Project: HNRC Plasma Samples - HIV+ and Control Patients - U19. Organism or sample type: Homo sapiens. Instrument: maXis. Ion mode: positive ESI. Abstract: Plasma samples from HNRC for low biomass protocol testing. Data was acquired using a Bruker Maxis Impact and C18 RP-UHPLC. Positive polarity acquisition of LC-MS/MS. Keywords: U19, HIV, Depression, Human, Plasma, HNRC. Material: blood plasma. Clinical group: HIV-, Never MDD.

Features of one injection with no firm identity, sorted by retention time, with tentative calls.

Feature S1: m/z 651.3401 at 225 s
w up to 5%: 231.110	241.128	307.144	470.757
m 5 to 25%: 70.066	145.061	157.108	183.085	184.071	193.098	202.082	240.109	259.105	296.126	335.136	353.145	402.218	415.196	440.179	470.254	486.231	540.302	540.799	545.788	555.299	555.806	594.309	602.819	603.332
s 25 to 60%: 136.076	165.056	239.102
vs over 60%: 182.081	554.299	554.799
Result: By mass alone: 157.108 C6H13N4O+, 145.061 C5H9N2O3+, 136.076 C8H10NO+, 70.066 C4H8N+.

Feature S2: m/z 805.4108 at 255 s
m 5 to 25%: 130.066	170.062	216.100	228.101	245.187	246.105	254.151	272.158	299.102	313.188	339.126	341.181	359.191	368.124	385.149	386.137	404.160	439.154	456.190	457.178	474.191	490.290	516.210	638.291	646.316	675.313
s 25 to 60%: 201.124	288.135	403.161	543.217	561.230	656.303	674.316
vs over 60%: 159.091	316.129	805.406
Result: [M+H]+ of C37H56N8O12; a weak lead is CC(C)CC(NC(=O)C(C)NC(=O)C(CO)NC(=O)C(CC(C)C)NC(=O)C(Cc1c[nH]c2ccccc12)NC(=O)C(CCC(=O)O)NC(=O)C(N)CO)C(=O)O or something close to it.
Assigned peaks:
  130.066 = C9H8N+
  201.124 = C9H17N2O3+
  228.101 = C12H12N4O+•
  245.187 = C12H25N2O3+
  254.151 = C12H20N3O3+
  288.135 = C15H18N3O3+
  299.102 = C14H13N5O3+•
  313.188 = C14H25N4O4+
  316.129 = C16H18N3O4+
  339.126 = C9H19N6O8+
  368.124 = C19H18N3O5+
  385.149 = C18H25O9+
  386.137 = C20H16N7O2+
  456.190 = C24H28N2O7+•
  457.178 = C15H29N4O12+
  543.217 = C20H31N8O10+
  561.230 = C25H33N6O9+
  646.316 = C27H46N6O12+•
  656.303 = C31H42N7O9+
  805.406 = C37H57N8O12+ precursor

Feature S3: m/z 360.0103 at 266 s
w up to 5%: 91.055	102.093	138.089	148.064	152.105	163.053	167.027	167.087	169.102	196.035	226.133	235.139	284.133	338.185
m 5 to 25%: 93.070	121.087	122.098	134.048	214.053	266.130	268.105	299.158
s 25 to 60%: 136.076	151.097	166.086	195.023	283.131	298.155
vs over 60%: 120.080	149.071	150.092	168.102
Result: By mass alone: 150.092 C9H12NO+, 136.076 C8H10NO+, 120.080 C8H10N+, 93.070 C7H9+.

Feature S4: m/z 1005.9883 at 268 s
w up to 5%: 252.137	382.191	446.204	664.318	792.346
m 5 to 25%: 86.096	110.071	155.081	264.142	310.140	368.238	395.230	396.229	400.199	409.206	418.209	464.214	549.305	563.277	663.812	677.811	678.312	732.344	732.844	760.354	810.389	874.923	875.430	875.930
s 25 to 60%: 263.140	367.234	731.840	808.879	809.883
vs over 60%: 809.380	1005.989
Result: By mass alone: 155.081 C7H11N2O2+, 110.071 C5H8N3+, 86.096 C5H12N+.

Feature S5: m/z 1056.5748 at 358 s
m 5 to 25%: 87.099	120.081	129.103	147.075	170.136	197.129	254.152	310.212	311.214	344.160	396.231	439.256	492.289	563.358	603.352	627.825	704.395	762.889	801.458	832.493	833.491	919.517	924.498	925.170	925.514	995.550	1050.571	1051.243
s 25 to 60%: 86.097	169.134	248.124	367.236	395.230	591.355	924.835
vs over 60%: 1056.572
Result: By mass alone: 169.134 C9H17N2O+, 120.081 C8H10N+, 86.097 C5H12N+.
